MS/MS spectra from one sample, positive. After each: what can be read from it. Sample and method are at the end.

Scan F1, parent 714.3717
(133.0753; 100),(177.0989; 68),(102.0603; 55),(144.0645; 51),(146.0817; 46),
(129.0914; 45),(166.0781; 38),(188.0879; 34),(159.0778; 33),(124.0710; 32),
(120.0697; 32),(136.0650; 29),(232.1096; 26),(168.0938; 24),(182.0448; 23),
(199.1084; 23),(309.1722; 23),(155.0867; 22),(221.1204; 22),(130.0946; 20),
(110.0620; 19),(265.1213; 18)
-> Fragments with one fitting formula: 129.0914 C7H13O2+. Retention time: 394 s.

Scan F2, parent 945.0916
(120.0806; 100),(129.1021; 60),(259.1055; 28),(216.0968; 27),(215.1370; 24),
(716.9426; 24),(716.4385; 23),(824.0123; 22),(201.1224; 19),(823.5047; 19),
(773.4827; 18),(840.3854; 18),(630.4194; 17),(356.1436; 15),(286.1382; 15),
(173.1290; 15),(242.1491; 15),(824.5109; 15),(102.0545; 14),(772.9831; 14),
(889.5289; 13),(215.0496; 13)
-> Fragments with one fitting formula: 120.0806 C8H10N+, 102.0545 C4H8NO2+. Often a marker: 120.0806 (phenylalanine immonium); isomers are possible. Retention time: 400 s.

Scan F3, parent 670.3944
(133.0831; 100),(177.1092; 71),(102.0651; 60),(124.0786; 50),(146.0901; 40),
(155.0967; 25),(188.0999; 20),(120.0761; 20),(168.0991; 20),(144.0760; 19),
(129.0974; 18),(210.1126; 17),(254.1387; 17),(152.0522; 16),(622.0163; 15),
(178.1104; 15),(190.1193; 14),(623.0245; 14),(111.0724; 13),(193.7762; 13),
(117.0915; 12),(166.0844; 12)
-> Fragments with one fitting formula: 117.0915 C6H13O2+, 102.0651 C3H8N3O+. Retention time: 402 s.

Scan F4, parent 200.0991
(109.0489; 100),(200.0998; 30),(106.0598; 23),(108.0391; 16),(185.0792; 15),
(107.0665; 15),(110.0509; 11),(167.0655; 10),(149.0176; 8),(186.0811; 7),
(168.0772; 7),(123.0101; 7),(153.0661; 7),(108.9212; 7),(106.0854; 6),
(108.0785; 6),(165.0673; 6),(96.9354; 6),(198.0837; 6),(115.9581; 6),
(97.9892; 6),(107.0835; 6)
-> Fragments with one fitting formula: 106.0854 C4H12NO2+. Retention time: 403 s.

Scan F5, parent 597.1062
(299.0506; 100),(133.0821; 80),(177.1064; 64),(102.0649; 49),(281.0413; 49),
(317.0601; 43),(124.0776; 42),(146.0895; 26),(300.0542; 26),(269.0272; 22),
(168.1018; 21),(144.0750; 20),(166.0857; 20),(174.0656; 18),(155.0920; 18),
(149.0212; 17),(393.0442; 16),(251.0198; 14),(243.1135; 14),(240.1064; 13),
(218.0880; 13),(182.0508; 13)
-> Fragments with one fitting formula: 144.0750 C5H10N3O2+, 102.0649 C3H8N3O+. Retention time: 406 s.

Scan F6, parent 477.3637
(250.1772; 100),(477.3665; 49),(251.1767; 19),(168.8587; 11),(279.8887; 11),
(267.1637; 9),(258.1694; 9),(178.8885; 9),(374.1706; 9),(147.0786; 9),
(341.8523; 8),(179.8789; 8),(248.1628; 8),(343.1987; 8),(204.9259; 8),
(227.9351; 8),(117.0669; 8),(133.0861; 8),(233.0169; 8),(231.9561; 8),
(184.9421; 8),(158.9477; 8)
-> Not annotated. Retention time: 479 s.

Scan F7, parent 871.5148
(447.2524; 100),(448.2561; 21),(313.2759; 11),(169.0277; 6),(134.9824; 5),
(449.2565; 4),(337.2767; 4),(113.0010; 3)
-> Tentative composition C40H82NaO14P2+. Retention time: 569 s.

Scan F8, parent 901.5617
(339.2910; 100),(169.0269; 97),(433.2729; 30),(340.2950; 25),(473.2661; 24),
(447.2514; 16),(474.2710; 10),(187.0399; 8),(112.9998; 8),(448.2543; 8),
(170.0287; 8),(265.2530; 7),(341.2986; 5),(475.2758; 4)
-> Tentative composition C44H87O14P2+. This ion alone may not settle the call. Retention time: 585 s.
Peaks: 265.2530 C18H33O+; 187.0399 C11H7O3+; 112.9998 CH6O4P+

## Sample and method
Source: Homo sapiens
Acquired on: maXis
Method: aqueous extract, maXis
Material: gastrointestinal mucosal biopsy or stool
Project: Human dataset
